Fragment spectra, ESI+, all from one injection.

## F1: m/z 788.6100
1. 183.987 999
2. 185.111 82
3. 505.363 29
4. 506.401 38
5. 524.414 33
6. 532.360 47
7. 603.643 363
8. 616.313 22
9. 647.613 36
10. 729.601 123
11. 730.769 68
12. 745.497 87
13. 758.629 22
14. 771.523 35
Best ion formula, uncertain: C44H87NO8P+. A better scan would help confirm this. tR 5312 s.

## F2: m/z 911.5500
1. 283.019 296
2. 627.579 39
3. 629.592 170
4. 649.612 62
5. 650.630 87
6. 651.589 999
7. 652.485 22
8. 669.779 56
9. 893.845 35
Best ion formula, uncertain: C49H82O13P+. What was isolated is the M+2 isotope of that ion. tR 5314 s.

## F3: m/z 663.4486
1. 162.202 27
2. 179.998 20
3. 211.866 22
4. 266.812 22
5. 273.898 23
6. 291.229 23
7. 311.383 27
8. 383.137 85 = C22H24O4P+
9. 439.200 550 = C26H32O4P+
10. 494.592 22
11. 495.262 999 = C30H40O4P+
12. 534.251 25
13. 551.326 164 = C34H48O4P+
14. 660.698 21
Likely Tris(2,4-di-tert-butylphenyl)phosphate, CC(C)(C)c1ccc(OP(=O)(Oc2ccc(C(C)(C)C)cc2C(C)(C)C)Oc2ccc(C(C)(C)C)cc2C(C)(C)C)c(C(C)(C)C)c1 or a close isomer (C42H63O4P, [M+H]+). Likely class: Organic phosphoric acids and derivatives. Confidence 0.82. tR 5320 s.
Possible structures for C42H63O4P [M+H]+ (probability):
  Tris(2,4-di-tert-butylphenyl)phosphate, CC(C)(C)c1ccc(OP(=O)(Oc2ccc(C(C)(C)C)cc2C(C)(C)C)Oc2ccc(C(C)(C)C)cc2C(C)(C)C)c(C(C)(C)C)c1, p=0.42
  tris(3,5-ditert-butylphenyl) phosphate, CC(C)(C)c1cc(OP(=O)(Oc2cc(C(C)(C)C)cc(C(C)(C)C)c2)Oc2cc(C(C)(C)C)cc(C(C)(C)C)c2)cc(C(C)(C)C)c1, p=0.03
  other, p=0.55

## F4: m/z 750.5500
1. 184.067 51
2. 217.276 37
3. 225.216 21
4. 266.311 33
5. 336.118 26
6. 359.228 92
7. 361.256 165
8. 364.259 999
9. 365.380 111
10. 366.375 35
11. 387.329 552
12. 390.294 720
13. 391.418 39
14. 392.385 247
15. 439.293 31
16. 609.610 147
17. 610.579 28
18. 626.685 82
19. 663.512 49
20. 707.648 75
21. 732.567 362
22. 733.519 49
Tentative formulas, best first: C43H76NO9+, score 0.18. tR 5323 s.

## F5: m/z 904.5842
1. 287.021 69
2. 291.121 46
3. 566.702 32
4. 577.576 97
5. 578.192 35
6. 581.632 34
7. 603.545 355 = C36H76O4P+
8. 604.598 122 = C40H78NO2+
9. 605.535 999
10. 606.166 72
11. 631.578 208
12. 632.600 37
13. 633.662 49
14. 647.869 40
15. 773.775 38
16. 782.715 74
17. 787.785 37
18. 819.533 319 = C43H80O12P+ (loss of C4H7NO)
19. 827.508 36
20. 869.906 65
21. 886.875 34
22. 887.823 318
Tentatively the lipid PI 38:4 (C47H83O13P, [M+NH4]+). Confidence 0.58. tR 5331 s.

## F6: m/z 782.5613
1. 184.031 97
2. 509.578 66
3. 523.473 46 = C33H63O4+
4. 537.464 65
5. 599.518 166
6. 641.724 27
7. 723.524 999
8. 724.543 106
Best ion formula, uncertain: C42H82NNaO8P+. A better scan would help confirm this. Confidence 0.59. tR 5355 s.

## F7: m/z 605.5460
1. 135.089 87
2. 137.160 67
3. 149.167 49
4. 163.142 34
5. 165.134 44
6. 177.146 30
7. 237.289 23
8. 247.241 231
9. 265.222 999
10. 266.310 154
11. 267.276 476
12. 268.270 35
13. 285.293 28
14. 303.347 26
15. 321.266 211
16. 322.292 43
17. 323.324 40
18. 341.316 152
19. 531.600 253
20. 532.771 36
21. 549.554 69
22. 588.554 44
Best ion formula, uncertain: C39H73O4+. A better scan would help confirm this. tR 5361 s.

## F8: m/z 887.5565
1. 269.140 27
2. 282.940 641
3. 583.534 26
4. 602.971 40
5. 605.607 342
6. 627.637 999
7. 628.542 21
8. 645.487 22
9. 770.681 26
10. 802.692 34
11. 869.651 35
Tentatively the lipid PI 38:4 (C47H83O13P, [M+H]+). A better scan would help confirm this. Confidence 0.69. tR 5363 s.

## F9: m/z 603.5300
1. 135.069 64
2. 149.068 63
3. 163.135 52
4. 165.182 95
5. 177.213 75
6. 201.080 43
7. 245.203 89
8. 263.198 171 = C17H27O2+
9. 265.192 999 = C20H25+
10. 266.324 94
11. 267.262 118
12. 313.294 67
13. 321.318 289
14. 341.365 411
15. 512.523 45
16. 519.513 44 = C35H67O2+ (loss of C4H4O2)
17. 529.590 273
18. 530.963 49
19. 547.723 40
20. 585.467 90
21. 586.636 80
22. 595.796 57
Best ion formula, uncertain: C39H71O4+. A better scan would help confirm this. Confidence 0.83. tR 5366 s.

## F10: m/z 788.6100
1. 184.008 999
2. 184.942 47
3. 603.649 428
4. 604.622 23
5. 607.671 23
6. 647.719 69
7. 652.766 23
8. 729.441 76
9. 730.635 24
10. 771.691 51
Best ion formula, uncertain: C44H87NO8P+. A better scan would help confirm this. tR 5375 s.

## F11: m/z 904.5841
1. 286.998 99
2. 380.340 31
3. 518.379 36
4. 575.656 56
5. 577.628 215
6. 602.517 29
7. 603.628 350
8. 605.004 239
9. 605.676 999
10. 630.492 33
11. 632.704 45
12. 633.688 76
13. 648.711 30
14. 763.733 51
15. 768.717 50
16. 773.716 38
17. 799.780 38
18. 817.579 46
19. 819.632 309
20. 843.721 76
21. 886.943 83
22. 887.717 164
Best ion formula, uncertain: C47H87NO13P+. Some main peaks are unassigned, so the spectrum may be mixed. tR 5397 s.

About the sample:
Sample origin: Homo sapiens
Mass spectrometer: LTQ Orbitrap Velos
Preparation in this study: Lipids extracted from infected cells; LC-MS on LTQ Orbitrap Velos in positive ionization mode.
Sample: strain: 2B4; treatment: icSARS-CoV delta ORF6 mutant infection; time: 36 h post-infection; material: cells; dose: MOI 5; method: lipidomics, positive ionization, LTQ Orbitrap Velos
Title: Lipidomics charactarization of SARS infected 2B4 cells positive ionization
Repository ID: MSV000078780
